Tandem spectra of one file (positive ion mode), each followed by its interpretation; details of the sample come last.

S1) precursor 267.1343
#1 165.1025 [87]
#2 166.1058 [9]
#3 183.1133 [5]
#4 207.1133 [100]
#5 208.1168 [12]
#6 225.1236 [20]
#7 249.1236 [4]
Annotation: C13H19N2O4+; most likely C13H18N2O4 as [M+H]+. No structure assigned. Retention 163 s.
Fragment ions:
- 249.1236 C13H17N2O3+ loss of H2O
- 225.1236 C11H17N2O3+ loss of C2H2O
- 207.1133 C11H15N2O2+ loss of C2H4O2
- 183.1133 C9H15N2O2+ loss of C4H4O2
- 165.1025 C9H13N2O+

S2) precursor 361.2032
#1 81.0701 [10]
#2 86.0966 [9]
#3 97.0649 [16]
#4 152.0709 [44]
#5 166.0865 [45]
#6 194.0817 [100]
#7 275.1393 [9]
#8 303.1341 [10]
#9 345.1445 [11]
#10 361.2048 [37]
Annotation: Low-mass fragments fit 152.0709 C8H10NO2+, 97.0649 C6H9O+, 86.0966 C5H12N+, 81.0701 C6H9+. Retention 164 s.

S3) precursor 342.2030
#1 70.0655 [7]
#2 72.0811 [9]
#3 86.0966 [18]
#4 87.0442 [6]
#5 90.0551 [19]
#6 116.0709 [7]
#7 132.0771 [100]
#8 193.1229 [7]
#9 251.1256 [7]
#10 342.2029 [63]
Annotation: C16H28N3O5+; most likely C16H27N3O5 as [M+H]+. No structure assigned. Retention 164 s.
Fragment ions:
- 342.2029 C16H28N3O5+ precursor
- 193.1229 C12H17O2+
- 132.0771 C4H10N3O2+
- 116.0709 C5H10NO2+
- 90.0551 C3H8NO2+
- 87.0442 C4H7O2+
- 86.0966 C5H12N+
- 72.0811 C4H10N+
- 70.0655 C4H8N+

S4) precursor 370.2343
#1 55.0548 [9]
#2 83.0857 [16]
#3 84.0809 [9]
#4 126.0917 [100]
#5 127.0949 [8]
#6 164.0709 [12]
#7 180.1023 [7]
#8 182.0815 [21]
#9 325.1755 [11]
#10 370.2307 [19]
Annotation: Candidate ion formulas, none certain: C18H32N3O5+ 0.59. The first would be C18H31N3O5 as [M+H]+. If C18H32N3O5+: main product ions: 325.1755 C16H25N2O5+, 182.0815 C9H12NO3+, 180.1023 C10H14NO2+, 164.0709 C9H10NO2+, 126.0917 C7H12NO+, 84.0809 C5H10N+, 83.0857 C6H11+, 55.0548 C4H7+. Retention 166 s.

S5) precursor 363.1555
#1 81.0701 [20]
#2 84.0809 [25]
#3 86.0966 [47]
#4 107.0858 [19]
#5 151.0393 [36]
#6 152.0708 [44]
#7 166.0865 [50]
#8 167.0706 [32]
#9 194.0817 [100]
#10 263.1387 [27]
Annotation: C18H23N2O6+; most likely C18H22N2O6 as [M+H]+. No structure assigned. A better scan would help confirm this. Retention 166 s.
Fragment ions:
- 263.1387 C14H19N2O3+
- 194.0817 C10H12NO3+
- 167.0706 C9H11O3+
- 166.0865 C9H12NO2+
- 152.0708 C8H10NO2+
- 151.0393 C8H7O3+
- 107.0858 C8H11+
- 86.0966 C5H12N+
- 84.0809 C5H10N+
- 81.0701 C6H9+

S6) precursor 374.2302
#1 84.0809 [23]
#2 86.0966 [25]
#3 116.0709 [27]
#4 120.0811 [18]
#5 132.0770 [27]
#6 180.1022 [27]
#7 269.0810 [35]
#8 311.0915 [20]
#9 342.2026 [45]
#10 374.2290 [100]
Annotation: Low-mass fragments fit 120.0811 C8H10N+, 116.0709 C5H10NO2+, 86.0966 C5H12N+, 84.0809 C5H10N+. Often a marker: 120.0811 (phenylalanine immonium), 86.0966 (leucine or isoleucine immonium), 84.0809 (lysine or pipecolate immonium); isomers are possible. Retention 167 s.

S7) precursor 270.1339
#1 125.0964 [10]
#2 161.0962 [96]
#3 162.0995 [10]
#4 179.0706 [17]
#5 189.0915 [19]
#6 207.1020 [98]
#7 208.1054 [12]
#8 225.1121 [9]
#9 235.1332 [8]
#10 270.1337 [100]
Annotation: C13H20NO5+; most likely C13H16O5 as [M+NH4]+. No structure assigned. Retention 180 s.
Fragment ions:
- 270.1337 C13H20NO5+ precursor
- 225.1121 C12H17O4+ loss of CH3NO
- 207.1020 C12H15O3+ loss of CH5NO2
- 189.0915 C12H13O2+ loss of CH7NO3
- 179.0706 C10H11O3+ loss of C3H9NO2
- 161.0962 C11H13O+
- 125.0964 C8H13O+

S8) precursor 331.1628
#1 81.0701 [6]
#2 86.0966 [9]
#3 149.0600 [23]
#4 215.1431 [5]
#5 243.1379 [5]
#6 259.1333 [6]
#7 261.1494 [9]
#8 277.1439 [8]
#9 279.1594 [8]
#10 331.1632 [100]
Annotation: Low-mass fragments fit 86.0966 C5H12N+, 81.0701 C6H9+. Often a marker: 86.0966 (leucine or isoleucine immonium); isomers are possible. Retention 183 s.

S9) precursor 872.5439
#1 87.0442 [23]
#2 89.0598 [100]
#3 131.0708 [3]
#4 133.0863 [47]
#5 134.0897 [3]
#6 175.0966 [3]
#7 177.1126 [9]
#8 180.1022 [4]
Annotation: Likely OCCOCCOCCOCCOCCOCCOCCOCCOCCOCCOCCOCCOCCOCCOCCOCCOCCOCCOCCO (C38H78O20, [M+NH4]+). Retention 184 s.
Possible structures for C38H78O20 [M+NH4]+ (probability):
- OCCOCCOCCOCCOCCOCCOCCOCCOCCOCCOCCOCCOCCOCCOCCOCCOCCOCCOCCO, p=0.72
- other, p=0.28
Fragment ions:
- 180.1022 C10H14NO2+
- 177.1126 C8H17O4+ from *CCOCCOCCOCCO
- 133.0863 C6H13O3+ from *CCOCCOCCO
- 89.0598 C4H9O2+ from *CCOCCO
- 87.0442 C4H7O2+

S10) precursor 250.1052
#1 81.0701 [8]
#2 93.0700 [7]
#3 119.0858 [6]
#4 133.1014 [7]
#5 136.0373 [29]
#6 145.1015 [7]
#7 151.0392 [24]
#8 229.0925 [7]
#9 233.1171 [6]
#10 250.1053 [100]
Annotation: Ion formula probably C11H17NNaO4+. Retention 185 s.
Fragment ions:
- 250.1053 C11H17NNaO4+ precursor
- 151.0392 C8H7O3+ loss of C3H10NNaO
- 136.0373 C5H7NNaO2+
- 133.1014 C10H13+
- 119.0858 C9H11+
- 93.0700 C7H9+
- 81.0701 C6H9+

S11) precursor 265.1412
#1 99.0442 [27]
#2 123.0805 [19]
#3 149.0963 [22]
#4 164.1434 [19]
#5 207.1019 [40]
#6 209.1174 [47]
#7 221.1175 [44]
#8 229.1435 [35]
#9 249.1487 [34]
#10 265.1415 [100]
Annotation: C13H22NaO4+; most likely C13H22O4 as [M+Na]+. No structure assigned. Another ion of the same compound would help confirm this. Retention 187 s.
Fragment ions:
- 265.1415 C13H22NaO4+ precursor
- 229.1435 C12H21O4+ loss of CHNa
- 209.1174 C12H17O3+ loss of CH5NaO
- 149.0963 C10H13O+
- 123.0805 C8H11O+
- 99.0442 C5H7O2+

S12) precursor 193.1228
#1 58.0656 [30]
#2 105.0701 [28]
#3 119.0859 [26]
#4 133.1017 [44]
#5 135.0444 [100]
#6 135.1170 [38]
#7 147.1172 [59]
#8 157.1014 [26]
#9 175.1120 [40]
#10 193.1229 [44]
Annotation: C12H17O2+; most likely C12H16O2 as [M+H]+. No structure assigned. Retention 188 s.
Fragment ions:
- 193.1229 C12H17O2+ precursor
- 175.1120 C12H15O+ loss of H2O
- 157.1014 C12H13+ loss of 2 H2O
- 147.1172 C11H15+ loss of CH2O2
- 135.1170 C10H15+ loss of C2H2O2
- 135.0444 C8H7O2+ loss of C4H10
- 133.1017 C10H13+ loss of C2H4O2
- 119.0859 C9H11+ loss of C3H6O2
- 105.0701 C8H9+ loss of C4H8O2

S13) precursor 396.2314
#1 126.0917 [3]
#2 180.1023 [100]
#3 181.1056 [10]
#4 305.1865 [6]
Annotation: Candidate ion formulas, none certain: C20H34N3O3S+ 0.78. The first would be C20H33N3O3S as [M+H]+. If C20H34N3O3S+: peaks explained: 305.1865 C17H25N2O3+, 180.1023 C10H14NO2+. Retention 190 s.

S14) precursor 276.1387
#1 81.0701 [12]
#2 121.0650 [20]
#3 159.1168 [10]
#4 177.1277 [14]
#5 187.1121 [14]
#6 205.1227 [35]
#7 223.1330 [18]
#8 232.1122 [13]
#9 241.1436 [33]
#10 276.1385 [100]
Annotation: Low-mass fragments fit 81.0701 C6H9+. Retention 193 s.

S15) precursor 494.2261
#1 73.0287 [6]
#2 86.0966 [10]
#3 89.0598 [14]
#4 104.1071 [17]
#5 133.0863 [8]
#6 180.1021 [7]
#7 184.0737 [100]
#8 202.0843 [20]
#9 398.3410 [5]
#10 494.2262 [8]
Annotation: Low-mass fragments fit 133.0863 C6H13O3+, 104.1071 C5H14NO+, 89.0598 C4H9O2+, 86.0966 C5H12N+, 73.0287 C3H5O2+. Often a marker: 104.1071 (choline); isomers are possible. Retention 204 s.

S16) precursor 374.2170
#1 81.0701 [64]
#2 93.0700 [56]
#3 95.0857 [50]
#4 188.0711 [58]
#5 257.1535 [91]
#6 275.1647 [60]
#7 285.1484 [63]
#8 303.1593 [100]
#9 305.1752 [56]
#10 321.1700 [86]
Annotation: Ion formula probably C18H32NO7+. Another ion of the same compound would help confirm this. Retention 208 s.
Fragment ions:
- 321.1700 C18H25O5+ loss of 2 H2O + NH3
- 303.1593 C18H23O4+ loss of H9NO3
- 285.1484 C18H21O3+ loss of H11NO4
- 275.1647 C17H23O3+ loss of CH9NO4
- 257.1535 C17H21O2+
- 188.0711 C11H10NO2+
- 95.0857 C7H11+
- 93.0700 C7H9+
- 81.0701 C6H9+

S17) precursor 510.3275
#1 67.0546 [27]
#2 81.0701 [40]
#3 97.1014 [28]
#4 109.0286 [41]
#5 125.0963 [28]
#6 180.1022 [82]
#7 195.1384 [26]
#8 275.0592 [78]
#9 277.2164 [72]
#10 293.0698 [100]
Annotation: Ion formula probably C24H48NO10+. A better scan would help confirm this. Retention 210 s.
Fragment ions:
- 277.2164 C18H29O2+
- 195.1384 C12H19O2+
- 180.1022 C10H14NO2+
- 125.0963 C8H13O+
- 109.0286 C6H5O2+
- 97.1014 C7H13+
- 81.0701 C6H9+
- 67.0546 C5H7+

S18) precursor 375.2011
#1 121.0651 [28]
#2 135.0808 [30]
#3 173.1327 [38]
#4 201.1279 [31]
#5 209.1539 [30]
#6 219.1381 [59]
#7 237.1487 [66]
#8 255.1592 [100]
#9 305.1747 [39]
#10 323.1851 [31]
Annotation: C18H31O8+; most likely C18H30O8 as [M+H]+. No structure assigned. Retention 218 s.
Fragment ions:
- 255.1592 C14H23O4+
- 237.1487 C14H21O3+
- 209.1539 C13H21O2+
- 201.1279 C14H17O+
- 173.1327 C13H17+
- 135.0808 C9H11O+
- 121.0651 C8H9O+

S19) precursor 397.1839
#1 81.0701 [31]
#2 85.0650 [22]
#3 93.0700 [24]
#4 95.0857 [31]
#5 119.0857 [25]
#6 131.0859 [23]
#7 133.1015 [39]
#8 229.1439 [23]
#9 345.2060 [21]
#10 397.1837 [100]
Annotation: C18H30NaO8+; most likely C18H30O8 as [M+Na]+. No structure assigned. Another ion of the same compound would help confirm this. Retention 218 s.
Fragment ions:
- 397.1837 C18H30NaO8+ precursor
- 229.1439 C12H21O4+
- 133.1015 C10H13+
- 131.0859 C10H11+
- 119.0857 C9H11+
- 95.0857 C7H11+
- 93.0700 C7H9+
- 85.0650 C5H9O+
- 81.0701 C6H9+

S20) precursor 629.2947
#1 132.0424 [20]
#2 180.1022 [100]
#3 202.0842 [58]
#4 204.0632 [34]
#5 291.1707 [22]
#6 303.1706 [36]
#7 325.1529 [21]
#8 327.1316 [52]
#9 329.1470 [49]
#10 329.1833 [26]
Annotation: Ion formula probably C33H42N4NaO7+. Retention 218 s.
Fragment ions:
- 325.1529 C17H22N2NaO3+
- 303.1706 C17H23N2O3+
- 291.1707 C16H23N2O3+
- 204.0632 C9H11NNaO3+
- 202.0842 C10H13NNaO2+
- 180.1022 C10H14NO2+
- 132.0424 C6H7NNaO+

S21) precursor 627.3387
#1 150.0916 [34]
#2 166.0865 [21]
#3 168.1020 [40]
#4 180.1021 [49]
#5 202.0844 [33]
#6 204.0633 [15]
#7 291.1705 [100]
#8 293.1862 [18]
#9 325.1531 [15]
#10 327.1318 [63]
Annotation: C33H47N4O8+; most likely C33H46N4O8 as [M+H]+. No structure assigned. Retention 220 s.
Fragment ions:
- 325.1531 C16H23NO6+•
- 293.1862 C16H25N2O3+
- 291.1705 C16H23N2O3+
- 180.1021 C10H14NO2+
- 168.1020 C9H14NO2+
- 166.0865 C9H12NO2+
- 150.0916 C9H12NO+

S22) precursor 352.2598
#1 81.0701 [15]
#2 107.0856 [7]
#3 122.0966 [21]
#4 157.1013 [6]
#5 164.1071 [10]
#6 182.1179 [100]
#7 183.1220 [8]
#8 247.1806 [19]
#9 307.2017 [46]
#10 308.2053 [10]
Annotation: Ion formula probably C19H34N3O3+. Retention 220 s.
Fragment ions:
- 307.2017 C17H27N2O3+ loss of C2H7N
- 247.1806 C15H23N2O+
- 182.1179 C10H16NO2+
- 164.1071 C10H14NO+
- 157.1013 C12H13+
- 122.0966 C8H12N+
- 107.0856 C8H11+
- 81.0701 C6H9+

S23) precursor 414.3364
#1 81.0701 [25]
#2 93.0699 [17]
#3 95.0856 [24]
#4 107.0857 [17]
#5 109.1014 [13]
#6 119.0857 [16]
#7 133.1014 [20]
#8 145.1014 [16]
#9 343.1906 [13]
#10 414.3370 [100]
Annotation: Ion formula probably C27H44NO2+. Retention 223 s.
Possible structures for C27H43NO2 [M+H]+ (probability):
- Solasodine, CC1CCC2(NC1)OC1CC3C4CC=C5CC(O)CCC5(C)C4CCC3(C)C1C2C, p=0.10
- other, p=0.90
Fragment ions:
- 414.3370 C27H44NO2+ precursor
- 145.1014 C11H13+
- 133.1014 C10H13+
- 119.0857 C9H11+
- 109.1014 C8H13+
- 107.0857 C8H11+
- 95.0856 C7H11+
- 93.0699 C7H9+
- 81.0701 C6H9+

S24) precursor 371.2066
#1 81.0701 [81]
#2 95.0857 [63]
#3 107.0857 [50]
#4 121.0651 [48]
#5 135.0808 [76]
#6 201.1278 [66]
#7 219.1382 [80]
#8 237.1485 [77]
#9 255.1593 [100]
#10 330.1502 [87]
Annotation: Ion formula probably C19H31O7+. Another ion of the same compound would help confirm this. Retention 223 s.
Fragment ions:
- 255.1593 C14H23O4+
- 237.1485 C14H21O3+
- 219.1382 C14H19O2+
- 201.1278 C14H17O+
- 135.0808 C9H11O+
- 121.0651 C8H9O+
- 107.0857 C8H11+
- 95.0857 C7H11+
- 81.0701 C6H9+

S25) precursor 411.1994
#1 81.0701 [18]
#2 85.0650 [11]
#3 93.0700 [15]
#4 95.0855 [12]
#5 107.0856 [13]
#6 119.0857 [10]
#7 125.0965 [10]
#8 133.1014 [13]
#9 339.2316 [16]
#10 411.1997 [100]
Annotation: Ion formula probably C19H32NaO8+. A better scan would help confirm this. Retention 224 s.
Fragment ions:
- 411.1997 C19H32NaO8+ precursor
- 133.1014 C10H13+
- 125.0965 C8H13O+
- 119.0857 C9H11+
- 107.0856 C8H11+
- 95.0855 C7H11+
- 93.0700 C7H9+
- 85.0650 C5H9O+
- 81.0701 C6H9+

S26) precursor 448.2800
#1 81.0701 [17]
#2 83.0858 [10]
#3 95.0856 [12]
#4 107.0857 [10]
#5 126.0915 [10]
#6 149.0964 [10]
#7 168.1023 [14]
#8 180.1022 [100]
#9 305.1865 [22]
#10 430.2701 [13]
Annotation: Ion formula probably C24H38N3O5+. A better scan would help confirm this. Retention 225 s.
Fragment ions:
- 430.2701 C24H36N3O4+ loss of H2O
- 305.1865 C17H25N2O3+
- 180.1022 C10H14NO2+
- 168.1023 C9H14NO2+
- 149.0964 C10H13O+
- 126.0915 C7H12NO+
- 107.0857 C8H11+
- 95.0856 C7H11+
- 83.0858 C6H11+
- 81.0701 C6H9+

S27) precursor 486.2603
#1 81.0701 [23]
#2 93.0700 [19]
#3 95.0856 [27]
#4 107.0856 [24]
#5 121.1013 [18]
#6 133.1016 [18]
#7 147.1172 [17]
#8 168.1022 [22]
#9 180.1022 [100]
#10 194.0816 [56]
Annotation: C26H36N3O6+; most likely C26H35N3O6 as [M+H]+. No structure assigned. A better scan would help confirm this. Retention 226 s.
Fragment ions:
- 194.0816 C10H12NO3+
- 180.1022 C10H14NO2+
- 168.1022 C9H14NO2+
- 147.1172 C11H15+
- 133.1016 C10H13+
- 121.1013 C9H13+
- 107.0856 C8H11+
- 95.0856 C7H11+
- 93.0700 C7H9+
- 81.0701 C6H9+

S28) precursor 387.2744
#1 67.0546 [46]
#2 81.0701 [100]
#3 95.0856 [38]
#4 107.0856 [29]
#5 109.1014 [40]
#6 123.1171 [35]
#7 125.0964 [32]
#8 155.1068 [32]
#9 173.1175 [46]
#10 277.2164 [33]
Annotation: C21H39O6+; most likely C21H38O6 as [M+H]+. No structure assigned. Retention 227 s.
Fragment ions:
- 277.2164 C18H29O2+
- 173.1175 C9H17O3+
- 155.1068 C9H15O2+
- 125.0964 C8H13O+
- 123.1171 C9H15+
- 109.1014 C8H13+
- 107.0856 C8H11+
- 95.0856 C7H11+
- 81.0701 C6H9+
- 67.0546 C5H7+

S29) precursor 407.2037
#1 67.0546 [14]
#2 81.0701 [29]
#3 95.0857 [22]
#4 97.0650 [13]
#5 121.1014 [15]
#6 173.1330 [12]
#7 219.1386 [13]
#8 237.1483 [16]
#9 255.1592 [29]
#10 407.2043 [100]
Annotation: Ion formula probably C20H32NaO7+. Retention 227 s.
Fragment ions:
- 407.2043 C20H32NaO7+ precursor
- 255.1592 C14H23O4+
- 237.1483 C14H21O3+
- 219.1386 C14H19O2+
- 173.1330 C13H17+
- 121.1014 C9H13+
- 97.0650 C6H9O+
- 95.0857 C7H11+
- 81.0701 C6H9+
- 67.0546 C5H7+

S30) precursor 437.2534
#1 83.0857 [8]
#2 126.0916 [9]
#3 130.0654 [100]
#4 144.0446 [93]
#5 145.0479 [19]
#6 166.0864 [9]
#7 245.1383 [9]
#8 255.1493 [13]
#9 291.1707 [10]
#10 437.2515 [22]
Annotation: Low-mass fragments fit 130.0654 C9H8N+, 126.0916 C7H12NO+, 83.0857 C6H11+. Often a marker: 130.0654 (indole methylene); isomers are possible. Retention 230 s.

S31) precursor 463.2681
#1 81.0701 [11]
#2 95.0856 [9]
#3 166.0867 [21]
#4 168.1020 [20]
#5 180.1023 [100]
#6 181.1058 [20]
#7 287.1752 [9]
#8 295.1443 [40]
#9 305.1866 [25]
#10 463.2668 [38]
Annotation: Ion formula probably C26H39O7+. A better scan would help confirm this. Much of the strong signal is not assigned to this ion. Retention 232 s.

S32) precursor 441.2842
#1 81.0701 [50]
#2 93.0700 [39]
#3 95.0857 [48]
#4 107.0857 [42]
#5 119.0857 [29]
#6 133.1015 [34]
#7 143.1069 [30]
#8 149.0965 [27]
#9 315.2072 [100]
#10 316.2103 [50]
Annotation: Low-mass fragments fit 149.0965 C10H13O+, 143.1069 C8H15O2+, 133.1015 C10H13+, 119.0857 C9H11+, 107.0857 C8H11+, 95.0857 C7H11+, 93.0700 C7H9+, 81.0701 C6H9+. Retention 234 s.

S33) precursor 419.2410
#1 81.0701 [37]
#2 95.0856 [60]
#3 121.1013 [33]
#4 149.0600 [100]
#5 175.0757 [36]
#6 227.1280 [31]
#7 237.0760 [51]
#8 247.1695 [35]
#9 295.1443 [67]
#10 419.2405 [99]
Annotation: Low-mass fragments fit 121.1013 C9H13+, 95.0856 C7H11+, 81.0701 C6H9+. Retention 238 s.

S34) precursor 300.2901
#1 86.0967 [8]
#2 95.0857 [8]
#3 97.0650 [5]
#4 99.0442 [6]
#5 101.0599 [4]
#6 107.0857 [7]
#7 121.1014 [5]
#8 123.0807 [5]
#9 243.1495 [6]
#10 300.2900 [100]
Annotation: Ion formula probably C18H38NO2+. Retention 238 s.
Fragment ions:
- 300.2900 C18H38NO2+ precursor
- 123.0807 C8H11O+
- 121.1014 C9H13+
- 107.0857 C8H11+
- 101.0599 C5H9O2+
- 99.0442 C5H7O2+
- 97.0650 C6H9O+
- 95.0857 C7H11+
- 86.0967 C5H12N+

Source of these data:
Organism: Homo sapiens
MS platform: Q Exactive
Study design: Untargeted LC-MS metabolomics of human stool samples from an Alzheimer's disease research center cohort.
Material: stool
Dataset: U19 Stanford ADRC Samples
Repository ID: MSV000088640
